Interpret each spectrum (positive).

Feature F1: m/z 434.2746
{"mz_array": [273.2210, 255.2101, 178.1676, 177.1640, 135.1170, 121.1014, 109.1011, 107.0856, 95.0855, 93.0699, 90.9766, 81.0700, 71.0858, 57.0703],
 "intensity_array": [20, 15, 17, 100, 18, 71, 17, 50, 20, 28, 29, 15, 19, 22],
 "assignment": ["C19H29O+", "C19H27+", "", "C13H21+", "C10H15+", "C9H13+", "C8H13+", "C8H11+", "C7H11+", "C7H9+", "", "C6H9+", "C5H11+", "C4H9+"]}
What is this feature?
C21H40NO8+; most likely C21H36O8 as [M+NH4]+. No structure assigned. Retention time: 5.5 min.

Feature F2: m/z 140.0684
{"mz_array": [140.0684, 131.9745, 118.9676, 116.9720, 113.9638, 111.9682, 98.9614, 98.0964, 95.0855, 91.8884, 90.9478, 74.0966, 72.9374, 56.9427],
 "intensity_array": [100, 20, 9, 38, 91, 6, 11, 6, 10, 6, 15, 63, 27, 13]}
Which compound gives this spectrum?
No annotation. Retention time: 5.5 min.

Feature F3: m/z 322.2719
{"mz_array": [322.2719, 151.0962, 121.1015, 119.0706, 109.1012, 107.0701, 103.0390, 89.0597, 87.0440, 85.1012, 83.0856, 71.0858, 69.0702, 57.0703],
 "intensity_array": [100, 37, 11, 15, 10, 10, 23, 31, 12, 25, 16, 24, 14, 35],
 "assignment": ["C18H37NNaO2+ (precursor)", "", "C9H13+", "", "C8H13+", "", "", "", "C4H7O2+", "C6H13+", "C6H11+", "C5H11+", "C5H9+", "C4H9+"]}
Identity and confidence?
Ion formula probably C18H37NNaO2+. Another ion of the same compound would help confirm this. Retention time: 5.5 min.

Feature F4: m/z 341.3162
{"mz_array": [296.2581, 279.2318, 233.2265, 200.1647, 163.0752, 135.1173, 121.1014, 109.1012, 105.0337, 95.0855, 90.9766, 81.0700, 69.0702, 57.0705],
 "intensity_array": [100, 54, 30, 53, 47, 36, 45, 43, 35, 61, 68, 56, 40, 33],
 "assignment": ["C18H34NO2+ (C2H7N lost)", "", "C17H29+", "C11H22NO2+", "", "C10H15+", "C9H13+", "C8H13+", "C7H5O+", "C7H11+", "", "C6H9+", "C5H9+", "C4H9+"]}
What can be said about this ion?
Ion formula probably C20H41N2O2+. A better scan would help confirm this. Retention time: 5.5 min.
Structure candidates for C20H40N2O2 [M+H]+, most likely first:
- CC(C)CCC(CC(=O)NCCCN(C)C)C1CCOC(C)(C)C1, p=0.27
- CC(C)CCC1(CC(=O)NCCCN(C)C)CCOC(C(C)C)C1, p=0.03
- not listed, p=0.70

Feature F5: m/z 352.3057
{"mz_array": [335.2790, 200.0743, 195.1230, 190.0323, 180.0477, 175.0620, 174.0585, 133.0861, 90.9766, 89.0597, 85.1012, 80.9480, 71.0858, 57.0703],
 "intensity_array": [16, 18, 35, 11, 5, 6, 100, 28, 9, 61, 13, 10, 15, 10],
 "assignment": ["C18H39O5+ (NH3 lost)", "", "C8H19O5+", "", "", "", "", "", "", "", "C6H13+", "", "C5H11+", "C4H9+"]}
What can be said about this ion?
Ion formula probably C18H42NO5+. Retention time: 5.5 min.

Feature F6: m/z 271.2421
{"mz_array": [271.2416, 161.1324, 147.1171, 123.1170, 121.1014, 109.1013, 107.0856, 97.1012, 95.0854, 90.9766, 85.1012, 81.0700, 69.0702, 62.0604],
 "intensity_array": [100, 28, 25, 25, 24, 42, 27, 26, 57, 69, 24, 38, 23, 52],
 "assignment": ["C20H31+ (precursor)", "C12H17+", "C11H15+", "C9H15+", "C9H13+", "C8H13+", "C8H11+", "C7H13+", "C7H11+", "", "C6H13+", "C6H9+", "C5H9+", ""]}
Which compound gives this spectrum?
The ion is C20H31+. Retention time: 5.5 min.

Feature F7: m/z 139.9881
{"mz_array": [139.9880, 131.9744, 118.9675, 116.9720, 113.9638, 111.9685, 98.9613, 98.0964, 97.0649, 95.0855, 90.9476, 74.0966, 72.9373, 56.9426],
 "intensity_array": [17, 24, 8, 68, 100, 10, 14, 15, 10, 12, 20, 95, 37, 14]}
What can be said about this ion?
Likely inorganic or metal-containing ion. A better scan would help confirm this. Retention time: 5.5 min.

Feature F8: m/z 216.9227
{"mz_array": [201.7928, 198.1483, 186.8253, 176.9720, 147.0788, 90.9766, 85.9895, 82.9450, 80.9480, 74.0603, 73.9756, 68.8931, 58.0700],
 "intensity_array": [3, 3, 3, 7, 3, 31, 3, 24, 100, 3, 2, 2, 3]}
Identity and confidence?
Probably not a sample metabolite as such: salt cluster ion, C2O2ClF3Na3+. Retention time: 5.5 min.

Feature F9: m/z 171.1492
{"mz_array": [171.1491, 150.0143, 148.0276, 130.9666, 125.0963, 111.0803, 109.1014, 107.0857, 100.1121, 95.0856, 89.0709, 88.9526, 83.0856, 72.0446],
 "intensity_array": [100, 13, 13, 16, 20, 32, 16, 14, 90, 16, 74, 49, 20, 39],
 "assignment": ["C9H19N2O+ (precursor)", "", "", "", "C8H13O+ (CH6N2 lost)", "C7H11O+ (C2H8N2 lost)", "C8H13+ (CH6N2O lost)", "C8H11+ (CH8N2O lost)", "C6H14N+ (C3H5NO lost)", "C7H11+ (C2H8N2O lost)", "C3H9N2O+ (C6H10 lost)", "", "C6H11+ (C3H8N2O lost)", "C3H6NO+ (C6H13N lost)"]}
Identity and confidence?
C9H19N2O+; most likely C9H18N2O as [M+H]+. No structure assigned. Retention time: 5.5 min.
Structure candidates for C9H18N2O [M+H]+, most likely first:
- 3-amino-N-cyclohexylpropanamide, NCCC(=O)NC1CCCCC1, p=0.04
- 1-Cyclohexyl-3-ethylurea, CCNC(=O)NC1CCCCC1, p=0.04
- 2-amino-N-cyclohexylpropanamide, CC(N)C(=O)NC1CCCCC1, p=0.03
- not listed, p=0.89

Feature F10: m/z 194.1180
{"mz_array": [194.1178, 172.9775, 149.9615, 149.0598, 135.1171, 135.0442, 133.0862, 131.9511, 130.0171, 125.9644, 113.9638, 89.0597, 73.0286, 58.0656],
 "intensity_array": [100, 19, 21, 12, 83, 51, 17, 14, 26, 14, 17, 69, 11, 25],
 "assignment": ["C11H16NO2+ (precursor)", "", "", "C9H9O2+ (C2H7N lost)", "C10H15+ (CHNO2 lost)", "C8H7O2+ (C3H9N lost)", "", "", "", "", "", "", "C3H5O2+", "C3H8N+"]}
Which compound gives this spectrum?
C11H16NO2+; most likely C11H15NO2 as [M+H]+. No structure assigned. A better scan would help confirm this. Retention time: 5.5 min.

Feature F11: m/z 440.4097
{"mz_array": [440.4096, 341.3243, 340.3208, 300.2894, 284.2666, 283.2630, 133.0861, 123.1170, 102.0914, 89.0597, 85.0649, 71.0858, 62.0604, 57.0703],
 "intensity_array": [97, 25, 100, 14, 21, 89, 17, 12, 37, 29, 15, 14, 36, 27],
 "assignment": ["C27H54NO3+ (precursor)", "", "C21H42NO2+", "C18H38NO2+", "", "C18H35O2+", "", "C9H15+", "C5H12NO+", "", "C5H9O+", "C5H11+", "C2H8NO+", "C4H9+"]}
What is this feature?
C27H54NO3+; most likely C27H53NO3 as [M+H]+. No structure assigned. Retention time: 5.5 min.
Structure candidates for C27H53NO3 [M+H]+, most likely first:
- CCCCCCCCCCCCCCCC(=O)OCCN1C(C)(C)CC(O)CC1(C)C (in silico), p=0.13
- not listed, p=0.87

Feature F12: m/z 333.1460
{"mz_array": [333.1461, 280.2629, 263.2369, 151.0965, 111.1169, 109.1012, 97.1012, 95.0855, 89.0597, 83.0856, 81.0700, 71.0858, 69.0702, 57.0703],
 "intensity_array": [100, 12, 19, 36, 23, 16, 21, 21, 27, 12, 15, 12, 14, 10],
 "assignment": ["C17H26KO4+ (precursor)", "", "", "C6H15O4+", "C8H15+", "C8H13+", "C7H13+", "C7H11+", "", "C6H11+", "C6H9+", "C5H11+", "C5H9+", "C4H9+"]}
Annotation?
Ion formula probably C17H26KO4+. Retention time: 5.6 min.

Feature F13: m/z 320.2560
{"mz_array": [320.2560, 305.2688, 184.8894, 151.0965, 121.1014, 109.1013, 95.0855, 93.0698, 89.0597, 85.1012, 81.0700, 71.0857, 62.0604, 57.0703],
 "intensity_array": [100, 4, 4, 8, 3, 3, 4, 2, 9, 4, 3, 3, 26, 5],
 "assignment": ["C18H35NNaO2+ (precursor)", "", "", "", "C9H13+", "C8H13+", "C7H11+", "C7H9+", "", "C6H13+", "C6H9+", "C5H11+", "C2H8NO+", "C4H9+"]}
What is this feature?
A weak lead: NAE 16:1, C18H35NO2, [M+Na]+. Retention time: 5.6 min.

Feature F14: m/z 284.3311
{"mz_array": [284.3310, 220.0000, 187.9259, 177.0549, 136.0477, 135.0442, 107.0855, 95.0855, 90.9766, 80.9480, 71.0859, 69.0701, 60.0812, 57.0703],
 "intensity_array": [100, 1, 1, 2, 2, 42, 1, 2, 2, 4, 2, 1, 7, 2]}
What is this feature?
Ion formula probably C19H42N+. This spectrum alone may not be enough to confirm it. Retention time: 5.6 min.

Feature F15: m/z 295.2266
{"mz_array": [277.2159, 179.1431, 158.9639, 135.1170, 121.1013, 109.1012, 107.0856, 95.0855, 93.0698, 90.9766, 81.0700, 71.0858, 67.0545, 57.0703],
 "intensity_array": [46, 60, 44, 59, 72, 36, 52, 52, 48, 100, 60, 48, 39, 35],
 "assignment": ["C18H29O2+ (H2O lost)", "C12H19O+", "", "C10H15+", "C9H13+", "C8H13+", "C8H11+", "C7H11+", "C7H9+", "", "C6H9+", "C5H11+", "C5H7+", "C4H9+"]}
Annotation?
C18H31O3+; most likely C18H30O3 as [M+H]+. No structure assigned. Retention time: 5.6 min.

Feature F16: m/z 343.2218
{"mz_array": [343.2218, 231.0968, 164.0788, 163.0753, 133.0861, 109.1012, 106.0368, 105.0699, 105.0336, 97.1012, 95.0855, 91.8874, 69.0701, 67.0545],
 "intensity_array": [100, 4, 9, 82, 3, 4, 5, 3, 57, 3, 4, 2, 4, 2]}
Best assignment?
Fragments with one fitting formula: 109.1012 C8H13+, 95.0855 C7H11+. Candidate ion formulas, none certain: C17H31N2O5+ (score 0.11, explains 88%). Retention time: 5.6 min.

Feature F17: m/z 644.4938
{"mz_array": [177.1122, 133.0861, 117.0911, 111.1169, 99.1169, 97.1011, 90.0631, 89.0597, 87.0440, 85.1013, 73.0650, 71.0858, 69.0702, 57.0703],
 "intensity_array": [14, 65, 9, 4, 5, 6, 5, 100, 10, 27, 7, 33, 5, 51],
 "assignment": ["C8H17O4+", "C6H13O3+", "C6H13O2+", "C8H15+", "C7H15+", "C7H13+", "", "C4H9O2+", "C4H7O2+", "C6H13+", "C4H9O+", "C5H11+", "C5H9+", "C4H9+"]}
Annotation?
Tentatively CCCCCCCCCCCCOCCOCCOCCOCCOCCOCCOCCOCCOCCOCCO or a related isomer (C32H66O11, [M+NH4]+). Retention time: 5.6 min.
Structure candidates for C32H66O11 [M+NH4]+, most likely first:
- CCCCCCCCCCCCOCCOCCOCCOCCOCCOCCOCCOCCOCCOCCO, p=0.54
- not listed, p=0.46

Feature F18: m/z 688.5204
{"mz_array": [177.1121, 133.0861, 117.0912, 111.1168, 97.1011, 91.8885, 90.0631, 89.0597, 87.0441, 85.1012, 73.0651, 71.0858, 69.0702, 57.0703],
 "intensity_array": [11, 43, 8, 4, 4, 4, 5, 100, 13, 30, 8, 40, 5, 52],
 "assignment": ["C8H17O4+", "C6H13O3+", "C6H13O2+", "", "", "", "", "C4H9O2+", "C4H7O2+", "C6H13+", "C4H9O+", "C5H11+", "C5H9+", "C4H9+"]}
What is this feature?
Tentatively CCCCCCCCCCCCOCCOCCOCCOCCOCCOCCOCCOCCOCCOCCOCCO or a related isomer (C34H70O12, [M+NH4]+). Likely class: Organooxygen compounds. Retention time: 5.6 min.
Structure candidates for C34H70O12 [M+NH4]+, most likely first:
- CCCCCCCCCCCCOCCOCCOCCOCCOCCOCCOCCOCCOCCOCCOCCO, p=0.57
- not listed, p=0.43

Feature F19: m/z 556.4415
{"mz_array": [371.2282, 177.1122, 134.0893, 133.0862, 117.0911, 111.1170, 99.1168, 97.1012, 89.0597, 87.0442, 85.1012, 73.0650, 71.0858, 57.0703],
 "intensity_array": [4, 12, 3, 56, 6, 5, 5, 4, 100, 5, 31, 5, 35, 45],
 "assignment": ["", "C8H17O4+", "", "C6H13O3+", "C6H13O2+", "C8H15+", "C7H15+", "", "C4H9O2+", "C4H7O2+", "C6H13+", "C4H9O+", "C5H11+", "C4H9+"]}
Which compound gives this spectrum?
Likely Octaethylene glycol monododecyl ether, CCCCCCCCCCCCOCCOCCOCCOCCOCCOCCOCCOCCO or a close isomer (C28H58O9, [M+NH4]+). Likely class: Organooxygen compounds. Retention time: 5.6 min.
Structure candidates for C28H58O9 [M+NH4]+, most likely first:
- Octaethylene glycol monododecyl ether, CCCCCCCCCCCCOCCOCCOCCOCCOCCOCCOCCOCCO, p=0.74
- not listed, p=0.26

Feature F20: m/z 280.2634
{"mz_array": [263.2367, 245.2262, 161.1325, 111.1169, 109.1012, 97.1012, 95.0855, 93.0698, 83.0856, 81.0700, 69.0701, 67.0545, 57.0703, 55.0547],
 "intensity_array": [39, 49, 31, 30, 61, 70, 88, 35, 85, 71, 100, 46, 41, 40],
 "assignment": ["C18H31O+ (NH3 lost)", "C18H29+ (H2O + NH3 lost)", "", "C8H15+", "C8H13+", "C7H13+", "C7H11+", "C7H9+", "C6H11+", "C6H9+", "C5H9+", "C5H7+", "C4H9+", "C4H7+"]}
Annotation?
The ion is C18H34NO+. Retention time: 5.6 min.

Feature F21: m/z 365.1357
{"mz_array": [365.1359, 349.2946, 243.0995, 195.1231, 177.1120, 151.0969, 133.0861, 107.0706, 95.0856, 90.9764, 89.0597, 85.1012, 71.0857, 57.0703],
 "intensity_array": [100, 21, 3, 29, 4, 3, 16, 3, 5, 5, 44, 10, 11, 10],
 "assignment": ["C20H22NaO5+ (precursor)", "", "C13H16NaO3+", "", "", "C6H15O4+", "", "C4H11O3+", "C7H11+", "", "", "C6H13+", "C5H11+", "C4H9+"]}
Best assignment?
Tentatively Di(propylene glycol) dibenzoate, CC(COCC(C)OC(=O)c1ccccc1)OC(=O)c1ccccc1 or a related isomer (C20H22O5, [M+Na]+). Retention time: 5.6 min.
Structure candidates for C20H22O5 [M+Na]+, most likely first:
- Di(propylene glycol) dibenzoate, CC(COCC(C)OC(=O)c1ccccc1)OC(=O)c1ccccc1, p=0.12
- 3-(3-benzoyloxypropoxy)propyl benzoate, O=C(OCCCOCCCOC(=O)c1ccccc1)c1ccccc1, p=0.05
- not listed, p=0.83

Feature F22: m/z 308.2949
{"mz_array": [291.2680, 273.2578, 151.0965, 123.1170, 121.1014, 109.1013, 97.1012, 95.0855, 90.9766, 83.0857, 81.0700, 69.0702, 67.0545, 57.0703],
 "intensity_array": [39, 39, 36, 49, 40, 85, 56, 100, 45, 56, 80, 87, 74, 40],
 "assignment": ["C20H35O+ (NH3 lost)", "C20H33+ (H2O + NH3 lost)", "", "C9H15+", "C9H13+", "C8H13+", "C7H13+", "C7H11+", "", "C6H11+", "C6H9+", "C5H9+", "C5H7+", "C4H9+"]}
What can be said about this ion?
A weak lead: FA 20:2 amide, C20H37NO, [M+H]+. Retention time: 5.7 min.

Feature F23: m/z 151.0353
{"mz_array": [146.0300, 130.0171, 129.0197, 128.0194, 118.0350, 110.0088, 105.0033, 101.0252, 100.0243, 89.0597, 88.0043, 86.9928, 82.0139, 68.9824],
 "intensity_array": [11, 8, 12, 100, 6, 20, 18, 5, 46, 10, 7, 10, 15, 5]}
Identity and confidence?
Probably not a sample metabolite as such: magnesium adduct ion, MgC5H7N2O2+. Retention time: 5.7 min.

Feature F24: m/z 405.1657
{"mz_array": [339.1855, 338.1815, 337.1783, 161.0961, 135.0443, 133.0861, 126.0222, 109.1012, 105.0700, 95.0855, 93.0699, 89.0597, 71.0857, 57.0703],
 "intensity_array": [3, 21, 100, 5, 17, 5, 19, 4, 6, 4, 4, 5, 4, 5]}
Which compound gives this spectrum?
Fragments with one fitting formula: 105.0700 C8H9+, 89.0597 C4H9O2+. Retention time: 5.7 min.

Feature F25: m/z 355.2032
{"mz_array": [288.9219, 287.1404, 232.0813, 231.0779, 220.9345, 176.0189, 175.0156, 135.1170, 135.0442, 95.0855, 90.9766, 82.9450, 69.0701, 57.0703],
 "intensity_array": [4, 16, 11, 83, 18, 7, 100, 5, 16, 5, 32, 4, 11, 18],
 "assignment": ["", "C16H24KO2+ (C5H8 lost)", "", "C12H16KO2+", "", "", "C8H8KO2+", "C10H15+", "C8H7O2+", "C7H11+", "", "", "C5H9+", "C4H9+"]}
Which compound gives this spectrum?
Ion formula probably C21H32KO2+. Another ion of the same compound would help confirm this. Retention time: 5.7 min.

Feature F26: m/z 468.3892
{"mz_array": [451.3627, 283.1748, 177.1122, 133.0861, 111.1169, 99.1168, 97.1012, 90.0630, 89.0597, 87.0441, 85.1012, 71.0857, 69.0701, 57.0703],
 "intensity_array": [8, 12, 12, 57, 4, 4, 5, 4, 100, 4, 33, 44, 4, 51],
 "assignment": ["C24H51O7+ (NH3 lost)", "C12H27O7+", "", "", "C8H15+", "", "C7H13+", "", "", "C4H7O2+", "C6H13+", "C5H11+", "", "C4H9+"]}
Best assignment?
Tentatively Hexaethylene glycol monododecyl ether, CCCCCCCCCCCCOCCOCCOCCOCCOCCOCCO or a related isomer (C24H50O7, [M+NH4]+). Retention time: 5.7 min.
Structure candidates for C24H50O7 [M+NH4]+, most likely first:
- Hexaethylene glycol monododecyl ether, CCCCCCCCCCCCOCCOCCOCCOCCOCCOCCO, p=0.57
- not listed, p=0.43

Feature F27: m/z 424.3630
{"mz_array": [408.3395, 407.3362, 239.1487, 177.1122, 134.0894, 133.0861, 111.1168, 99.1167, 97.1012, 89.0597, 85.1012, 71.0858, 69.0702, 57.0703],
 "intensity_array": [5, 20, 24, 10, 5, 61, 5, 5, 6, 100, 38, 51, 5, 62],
 "assignment": ["", "C22H47O6+ (NH3 lost)", "C10H23O6+", "", "", "", "C8H15+", "C7H15+", "C7H13+", "", "C6H13+", "C5H11+", "C5H9+", "C4H9+"]}
Which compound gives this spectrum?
Tentatively Laureth-5, CCCCCCCCCCCCOCCOCCOCCOCCOCCO or a related isomer (C22H46O6, [M+NH4]+). Likely class: Organooxygen compounds. Retention time: 5.7 min.
Structure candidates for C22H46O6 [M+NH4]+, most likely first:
- Laureth-5, CCCCCCCCCCCCOCCOCCOCCOCCOCCO, p=0.69
- CCCCCC(C)CCCCCOCCOCCOCCOCCOCCO, p=0.07
- CCCCCCCCC(C)CCOCCOCCOCCOCCOCCO, p=0.06
- CCCCCCC(C)CCCCOCCOCCOCCOCCOCCO, p=0.03
- not listed, p=0.15

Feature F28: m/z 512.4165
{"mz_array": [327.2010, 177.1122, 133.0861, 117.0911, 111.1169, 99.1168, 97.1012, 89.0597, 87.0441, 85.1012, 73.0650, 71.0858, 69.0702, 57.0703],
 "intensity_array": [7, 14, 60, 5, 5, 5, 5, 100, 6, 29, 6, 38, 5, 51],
 "assignment": ["C14H31O8+", "C8H17O4+", "C6H13O3+", "C6H13O2+", "C8H15+", "C7H15+", "C7H13+", "C4H9O2+", "C4H7O2+", "C6H13+", "C4H9O+", "C5H11+", "C5H9+", "C4H9+"]}
Which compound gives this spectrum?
Tentatively Dodecylheptaglycol, CCCCCCCCCCCCOCCOCCOCCOCCOCCOCCOCCO or a related isomer (C26H54O8, [M+NH4]+). Likely class: Organooxygen compounds. Retention time: 5.7 min.
Structure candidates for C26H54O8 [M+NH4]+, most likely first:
- Dodecylheptaglycol, CCCCCCCCCCCCOCCOCCOCCOCCOCCOCCOCCO, p=0.54
- not listed, p=0.46

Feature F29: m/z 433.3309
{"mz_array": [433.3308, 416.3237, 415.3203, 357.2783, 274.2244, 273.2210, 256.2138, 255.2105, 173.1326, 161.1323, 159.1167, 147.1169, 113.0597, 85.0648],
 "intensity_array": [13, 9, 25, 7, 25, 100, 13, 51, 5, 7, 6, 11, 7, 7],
 "assignment": ["C27H45O4+ (precursor)", "", "C27H43O3+ (H2O lost)", "C24H37O2+ (C3H8O2 lost)", "", "C19H29O+", "", "C19H27+", "C13H17+", "C12H17+", "C12H15+", "C11H15+", "C6H9O2+", "C5H9O+"]}
Which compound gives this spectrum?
Tentatively Barbourgenin, CC1C2C(CC3C4CCC5CC(O)CCC5(C)C4CCC32C)OC12CCC(CO)CO2 or a related isomer (C27H44O4, [M+H]+). Retention time: 5.7 min.

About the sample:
Species: Homo sapiens
Mass spectrometer: Q Exactive
Material: stool
Clinical group: schizophrenia
Method: positive mode, Q Exactive
Data set: Schizophrenia and aging study
